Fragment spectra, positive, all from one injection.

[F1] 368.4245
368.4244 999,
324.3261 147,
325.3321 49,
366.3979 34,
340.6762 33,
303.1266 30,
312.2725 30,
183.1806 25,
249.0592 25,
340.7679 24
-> Ion formula probably C25H54N+. A better scan would help confirm this. Observed at 13.1 min.

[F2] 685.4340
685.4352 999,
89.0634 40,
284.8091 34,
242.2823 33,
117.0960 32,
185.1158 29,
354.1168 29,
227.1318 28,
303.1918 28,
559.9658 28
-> Composition C42H63NaO4P+; not identified further. This ion alone may not settle the call. Observed at 9.7 min.

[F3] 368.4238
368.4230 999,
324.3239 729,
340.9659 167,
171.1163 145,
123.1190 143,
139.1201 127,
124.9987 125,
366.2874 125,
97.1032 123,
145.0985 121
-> Ion formula probably C25H54N+. A better scan would help confirm this. Some main peaks are unassigned, so the spectrum may be mixed. Observed at 9.5 min.

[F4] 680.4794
551.3282 999 (C34H48O4P+ loss of C8H19N),
607.3901 961 (C38H56O4P+ loss of C4H11N),
495.2652 622 (C30H40O4P+ loss of C12H27N),
663.4540 465 (C42H64O4P+ loss of NH3),
608.3912 388,
552.3289 289,
664.4593 264 (C42H65O4P+•),
496.2643 204,
609.3980 147,
439.2065 125
-> Likely Tris(2,4-di-tert-butylphenyl)phosphate, CC(C)(C)c1ccc(OP(=O)(Oc2ccc(C(C)(C)C)cc2C(C)(C)C)Oc2ccc(C(C)(C)C)cc2C(C)(C)C)c(C(C)(C)C)c1 (C42H63O4P, [M+NH4]+). Class: Organic phosphoric acids and derivatives. Observed at 9.9 min.
Chance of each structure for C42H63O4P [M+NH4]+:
  Tris(2,4-di-tert-butylphenyl)phosphate, CC(C)(C)c1ccc(OP(=O)(Oc2ccc(C(C)(C)C)cc2C(C)(C)C)Oc2ccc(C(C)(C)C)cc2C(C)(C)C)c(C(C)(C)C)c1 (0.77)
  not listed (0.23)

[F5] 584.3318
184.0728 999 (C5H15NO4P+),
104.1065 398 (C5H14NO+),
296.0865 151,
399.2693 149 (C29H35O+ loss of CH16NO7P),
258.1072 134,
246.0907 130 (C17H12NO+),
237.1060 126,
343.2158 126 (C21H29NO3+•),
254.8297 124,
459.0272 124
-> A weak lead: PC 22:4;O, C30H52NO9P, [M+H-H2O]+. Observed at 5.7 min.

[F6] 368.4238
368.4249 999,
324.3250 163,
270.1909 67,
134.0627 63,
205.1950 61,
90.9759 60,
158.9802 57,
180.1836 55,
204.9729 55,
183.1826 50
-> Ion formula probably C25H54N+. A better scan would help confirm this. Observed at 11.1 min.

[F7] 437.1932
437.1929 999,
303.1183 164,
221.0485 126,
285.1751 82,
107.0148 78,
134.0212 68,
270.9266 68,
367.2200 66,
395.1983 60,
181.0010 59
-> Ion formula probably C24H30NaO6+. A better scan would help confirm this. Observed at 6.2 min.

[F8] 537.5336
282.2786 999 (C18H36NO+),
283.2815 320,
281.2920 203,
299.3022 200,
371.1645 87,
300.3056 72,
408.7822 67,
282.3413 58,
537.5349 55 (precursor),
162.9981 52
-> Ion C34H69N2O2+, likely [M+H]+ of C34H68N2O2; structure open. A better scan would help confirm this. Observed at 10.8 min.
Chance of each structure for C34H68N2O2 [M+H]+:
  N-[2-(hexadecanoylamino)ethyl]hexadecanamide, CCCCCCCCCCCCCCCC(=O)NCCNC(=O)CCCCCCCCCCCCCCC (0.16)
  2-hexyl-N-[2-(2-hexyldecanoylamino)ethyl]decanamide, CCCCCCCCC(CCCCCC)C(=O)NCCNC(=O)C(CCCCCC)CCCCCCCC (0.03)
  not listed (0.81)

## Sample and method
Sample origin: Mus musculus
Acquired on: maXis
Preparation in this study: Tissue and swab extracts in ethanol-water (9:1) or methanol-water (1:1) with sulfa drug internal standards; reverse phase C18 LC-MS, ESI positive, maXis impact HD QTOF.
Sex: female
Health: healthy
Genotype: specific pathogen free
Extract: ethanol-water (9:1)
Method: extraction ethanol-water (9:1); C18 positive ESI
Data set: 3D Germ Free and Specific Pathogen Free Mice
